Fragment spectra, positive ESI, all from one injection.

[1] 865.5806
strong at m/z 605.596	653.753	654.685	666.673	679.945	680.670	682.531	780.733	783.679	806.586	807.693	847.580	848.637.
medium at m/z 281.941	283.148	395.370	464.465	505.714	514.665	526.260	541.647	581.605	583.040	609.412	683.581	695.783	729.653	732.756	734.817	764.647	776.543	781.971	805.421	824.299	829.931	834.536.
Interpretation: Best ion formula, uncertain: C45H86O13P+. This ion alone may not settle the call. Much of the strong signal is not assigned to this ion. tR 53.1 min.

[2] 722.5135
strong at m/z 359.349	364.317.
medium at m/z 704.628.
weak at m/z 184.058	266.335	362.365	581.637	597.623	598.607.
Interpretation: Composition C41H73NO7P+; not identified further. This scan alone may not settle the call. Much of the strong signal is not assigned to this ion. tR 53.1 min.

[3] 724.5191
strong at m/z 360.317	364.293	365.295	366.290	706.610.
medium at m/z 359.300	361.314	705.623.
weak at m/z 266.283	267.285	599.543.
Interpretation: Best ion formula, uncertain: C41H73NO7P+. What was isolated is the M+2 isotope of that ion. tR 53.2 min.

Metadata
Species: Homo sapiens
Acquired on: LTQ Orbitrap Velos
Study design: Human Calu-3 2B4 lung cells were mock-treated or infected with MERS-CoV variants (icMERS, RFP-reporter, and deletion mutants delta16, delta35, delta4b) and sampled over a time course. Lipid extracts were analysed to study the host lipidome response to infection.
Material: Calu-3 2B4 cells
Time: 12 hours
Treatment: mock infection
Method: lipidomics, positive mode
Study: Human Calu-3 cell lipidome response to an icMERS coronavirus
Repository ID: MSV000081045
